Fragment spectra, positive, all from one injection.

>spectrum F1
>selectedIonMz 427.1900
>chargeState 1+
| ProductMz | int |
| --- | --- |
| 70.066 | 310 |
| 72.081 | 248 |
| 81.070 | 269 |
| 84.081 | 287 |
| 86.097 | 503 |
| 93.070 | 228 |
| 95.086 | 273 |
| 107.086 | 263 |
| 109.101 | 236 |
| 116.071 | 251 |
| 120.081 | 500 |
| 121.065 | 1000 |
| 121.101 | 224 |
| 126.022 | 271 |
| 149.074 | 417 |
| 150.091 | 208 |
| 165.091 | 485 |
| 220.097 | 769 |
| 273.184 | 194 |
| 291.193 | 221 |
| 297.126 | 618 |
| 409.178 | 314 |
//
Precursor loses H2O to 409.178. C20H31N2O6S+; most likely C20H30N2O6S as [M+H]+. No structure assigned. A better scan would help confirm this. RT 3.0 min.

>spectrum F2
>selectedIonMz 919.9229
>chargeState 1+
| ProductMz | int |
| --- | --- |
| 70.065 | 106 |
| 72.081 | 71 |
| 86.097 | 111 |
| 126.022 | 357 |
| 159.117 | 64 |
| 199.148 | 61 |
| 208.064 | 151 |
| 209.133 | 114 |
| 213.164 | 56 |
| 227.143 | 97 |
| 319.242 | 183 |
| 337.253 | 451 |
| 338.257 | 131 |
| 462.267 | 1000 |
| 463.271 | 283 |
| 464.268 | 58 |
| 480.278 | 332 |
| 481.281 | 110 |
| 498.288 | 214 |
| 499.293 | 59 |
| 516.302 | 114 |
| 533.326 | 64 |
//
Low-mass fragments fit 159.117 C12H15+, 86.097 C5H12N+, 72.081 C4H10N+, 70.065 C4H8N+. RT 3.1 min.

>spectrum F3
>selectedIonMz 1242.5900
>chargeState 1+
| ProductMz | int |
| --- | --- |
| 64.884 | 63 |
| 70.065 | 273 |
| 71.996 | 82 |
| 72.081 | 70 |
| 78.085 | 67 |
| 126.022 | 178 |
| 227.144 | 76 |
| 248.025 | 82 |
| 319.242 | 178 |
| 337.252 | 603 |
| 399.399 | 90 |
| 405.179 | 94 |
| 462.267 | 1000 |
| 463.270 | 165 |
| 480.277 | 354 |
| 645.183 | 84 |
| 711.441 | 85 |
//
Low-mass fragments fit 72.081 C4H10N+, 70.065 C4H8N+. Commonly read as 70.065 (proline immonium), though other structures fit. RT 3.1 min.

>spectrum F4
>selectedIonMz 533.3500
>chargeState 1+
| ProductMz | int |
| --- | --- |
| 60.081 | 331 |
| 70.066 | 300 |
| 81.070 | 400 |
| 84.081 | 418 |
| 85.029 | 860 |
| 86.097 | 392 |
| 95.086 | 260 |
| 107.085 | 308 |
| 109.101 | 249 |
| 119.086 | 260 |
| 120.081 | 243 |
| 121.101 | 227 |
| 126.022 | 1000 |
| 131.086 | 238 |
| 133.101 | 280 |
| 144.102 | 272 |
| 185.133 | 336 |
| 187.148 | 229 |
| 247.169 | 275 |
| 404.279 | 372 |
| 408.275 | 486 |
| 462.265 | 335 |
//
Low-mass fragments fit 133.101 C10H13+, 107.085 C8H11+, 86.097 C5H12N+, 85.029 C4H5O2+, 84.081 C5H10N+, 81.070 C6H9+, 70.066 C4H8N+, 60.081 C3H10N+. Commonly read as 86.097 (leucine or isoleucine immonium), 85.029 (the acylcarnitine marker), 84.081 (lysine or pipecolate immonium), though other structures fit. RT 3.4 min.

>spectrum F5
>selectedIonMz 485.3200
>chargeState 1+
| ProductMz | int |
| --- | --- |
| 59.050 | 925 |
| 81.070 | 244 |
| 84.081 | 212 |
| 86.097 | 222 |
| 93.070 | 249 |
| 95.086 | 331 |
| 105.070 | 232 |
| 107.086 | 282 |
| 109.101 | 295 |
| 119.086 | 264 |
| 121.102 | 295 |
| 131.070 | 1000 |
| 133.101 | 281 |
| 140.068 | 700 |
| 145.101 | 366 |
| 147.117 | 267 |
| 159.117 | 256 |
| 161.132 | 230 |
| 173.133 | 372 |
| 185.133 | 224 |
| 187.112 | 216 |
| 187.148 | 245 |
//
Low-mass fragments fit 173.133 C13H17+, 147.117 C11H15+, 145.101 C11H13+, 133.101 C10H13+, 109.101 C8H13+, 107.086 C8H11+, 95.086 C7H11+, 59.050 C3H7O+. RT 3.5 min.

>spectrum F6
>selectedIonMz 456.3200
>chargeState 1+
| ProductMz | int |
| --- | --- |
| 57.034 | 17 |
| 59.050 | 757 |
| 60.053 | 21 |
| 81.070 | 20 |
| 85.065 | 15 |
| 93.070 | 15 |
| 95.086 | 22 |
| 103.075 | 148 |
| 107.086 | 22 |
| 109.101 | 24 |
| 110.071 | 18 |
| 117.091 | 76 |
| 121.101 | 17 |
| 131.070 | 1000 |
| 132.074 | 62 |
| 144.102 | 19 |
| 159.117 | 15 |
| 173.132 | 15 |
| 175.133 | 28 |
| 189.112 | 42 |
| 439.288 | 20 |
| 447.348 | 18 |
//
Ion formula probably C21H46NO9+. A better scan would help confirm this. RT 3.7 min.

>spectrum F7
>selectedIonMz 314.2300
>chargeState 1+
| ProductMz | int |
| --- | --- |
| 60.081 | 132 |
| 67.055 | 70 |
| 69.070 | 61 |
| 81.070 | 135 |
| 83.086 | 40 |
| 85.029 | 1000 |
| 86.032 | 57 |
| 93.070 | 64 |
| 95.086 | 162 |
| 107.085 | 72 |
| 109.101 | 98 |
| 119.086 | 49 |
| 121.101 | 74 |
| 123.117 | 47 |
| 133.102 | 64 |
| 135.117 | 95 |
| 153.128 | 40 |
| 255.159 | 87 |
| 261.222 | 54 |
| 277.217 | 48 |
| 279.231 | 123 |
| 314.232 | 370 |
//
Ion formula probably C17H32NO4+. A better scan would help confirm this. RT 3.8 min.

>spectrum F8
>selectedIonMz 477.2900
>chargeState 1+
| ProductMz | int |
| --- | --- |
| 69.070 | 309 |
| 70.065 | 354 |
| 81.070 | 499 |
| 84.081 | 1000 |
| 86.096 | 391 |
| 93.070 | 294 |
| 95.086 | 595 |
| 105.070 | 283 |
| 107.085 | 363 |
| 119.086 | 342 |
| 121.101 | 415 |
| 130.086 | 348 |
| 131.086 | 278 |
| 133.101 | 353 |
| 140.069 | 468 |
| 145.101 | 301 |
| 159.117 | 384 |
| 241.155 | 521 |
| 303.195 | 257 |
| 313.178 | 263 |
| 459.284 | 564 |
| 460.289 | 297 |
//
Low-mass fragments fit 159.117 C12H15+, 133.101 C10H13+, 107.085 C8H11+, 95.086 C7H11+, 86.096 C5H12N+, 84.081 C5H10N+, 81.070 C6H9+, 70.065 C4H8N+. Commonly read as 86.096 (leucine or isoleucine immonium), 84.081 (lysine or pipecolate immonium), 70.065 (proline immonium), though other structures fit. RT 3.8 min.

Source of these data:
Species: Mus musculus
MS platform: Q Exactive
Preparation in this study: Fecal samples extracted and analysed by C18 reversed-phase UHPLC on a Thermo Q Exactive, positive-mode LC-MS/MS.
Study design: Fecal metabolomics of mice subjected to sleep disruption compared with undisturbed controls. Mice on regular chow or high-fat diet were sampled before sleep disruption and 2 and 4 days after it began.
Time: day 2 of sleep disruption
Material: feces
Method: C18 RP UHPLC, Q Exactive, positive mode
Strain: C57BL/6N
Medium: regular chow diet
Treatment: control (no sleep disruption)
Latitude and longitude as deposited: 42.06 N, 87.67 W
Project: ONR MouseStudy
Keywords: Sleep Disruption
Accession: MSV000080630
